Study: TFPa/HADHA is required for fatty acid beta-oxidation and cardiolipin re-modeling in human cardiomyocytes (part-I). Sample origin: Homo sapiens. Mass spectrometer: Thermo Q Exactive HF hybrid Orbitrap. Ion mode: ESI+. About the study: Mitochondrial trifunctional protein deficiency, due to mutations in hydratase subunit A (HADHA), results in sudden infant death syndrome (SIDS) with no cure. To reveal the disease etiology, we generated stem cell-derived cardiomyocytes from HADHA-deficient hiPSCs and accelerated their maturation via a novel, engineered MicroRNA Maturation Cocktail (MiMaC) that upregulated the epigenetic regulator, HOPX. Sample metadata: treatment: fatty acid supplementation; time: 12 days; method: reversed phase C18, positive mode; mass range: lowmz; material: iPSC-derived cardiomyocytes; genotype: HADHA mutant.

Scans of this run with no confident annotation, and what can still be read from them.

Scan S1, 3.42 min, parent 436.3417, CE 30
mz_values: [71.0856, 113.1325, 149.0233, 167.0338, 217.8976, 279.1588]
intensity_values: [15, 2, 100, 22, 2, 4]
label: ["C5H11+", null, "C8H5O3+", "C8H7O4+", null, "C16H23O4+"]
What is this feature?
Likely formula C26H42O4 ([M+NH4]+, ion C26H46NO4+). Class: Benzene and substituted derivatives. Confidence 0.93.
Candidates for C26H42O4 [M+NH4]+, with the chance of each: 11% Dinonyl phthalate, CCCCCCCCCOC(=O)c1ccccc1C(=O)OCCCCCCCCC; 5% Octyl decyl phthalate, CCCCCCCCCCOC(=O)c1ccccc1C(=O)OCCCCCCCC; 4% 1-O-heptyl 2-O-undecyl benzene-1,2-dicarboxylate, CCCCCCCCCCCOC(=O)c1ccccc1C(=O)OCCCCCCC; 3% bis(2-ethylheptyl) benzene-1,2-dicarboxylate, CCCCCC(CC)COC(=O)c1ccccc1C(=O)OCC(CC)CCCCC; 77% none of these

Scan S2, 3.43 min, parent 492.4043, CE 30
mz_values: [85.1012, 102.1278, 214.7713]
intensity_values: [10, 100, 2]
label: ["C6H13+", "C6H16N+", null]
Best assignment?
Tentative composition C30H54NO4+. This scan alone may not settle the call. Confidence 0.77.

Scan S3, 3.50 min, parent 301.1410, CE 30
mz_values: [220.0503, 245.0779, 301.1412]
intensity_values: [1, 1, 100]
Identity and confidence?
The ion is C16H22NaO4+. This scan alone may not settle the call.

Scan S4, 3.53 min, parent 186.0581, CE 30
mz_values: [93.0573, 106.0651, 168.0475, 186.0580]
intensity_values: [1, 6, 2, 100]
label: ["C6H7N+•", "C7H8N+ (loss of CH4O2S)", "C8H10NOS+ (loss of H2O)", "C8H12NO2S+ (precursor)"]
What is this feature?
Tentative composition C8H12NO2S+. The call may need more than this one scan. Confidence 0.82.

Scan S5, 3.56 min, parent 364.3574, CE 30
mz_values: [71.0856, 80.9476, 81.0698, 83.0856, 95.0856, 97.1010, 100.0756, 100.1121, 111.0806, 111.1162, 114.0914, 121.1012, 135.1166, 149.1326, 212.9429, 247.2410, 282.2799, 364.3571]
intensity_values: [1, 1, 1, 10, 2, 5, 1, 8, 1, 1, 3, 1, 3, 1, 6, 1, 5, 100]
label: ["C5H11+", null, "C6H9+", "C6H11+", "C7H11+", "C7H13+", "C5H10NO+", "C6H14N+", "C7H11O+", "C8H15+", "C6H12NO+", "C9H13+", "C10H15+", "C11H17+", null, "C18H31+", "C18H36NO+ (loss of C6H10)", "C24H46NO+ (precursor)"]
What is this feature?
Likely formula C24H45NO ([M+H]+, ion C24H46NO+). Confidence 0.85.

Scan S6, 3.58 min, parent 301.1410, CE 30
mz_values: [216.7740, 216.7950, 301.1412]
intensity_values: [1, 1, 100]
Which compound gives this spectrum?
The ion is C16H22NaO4+. This ion alone may not settle the call.

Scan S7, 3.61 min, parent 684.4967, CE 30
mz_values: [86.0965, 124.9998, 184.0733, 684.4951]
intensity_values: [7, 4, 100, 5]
label: ["C5H12N+", "C2H6O4P+", "C5H15NO4P+", "C38H71NO7P+ (precursor)"]
Identity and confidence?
Likely formula C38H72NO8P ([M+H-H2O]+, ion C38H71NO7P+). Class: Glycerophospholipids. Confidence 0.82.

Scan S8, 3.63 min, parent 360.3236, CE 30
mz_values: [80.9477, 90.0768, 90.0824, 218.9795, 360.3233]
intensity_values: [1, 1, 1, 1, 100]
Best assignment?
The ion is C22H43NNaO+. This ion alone may not settle the call.
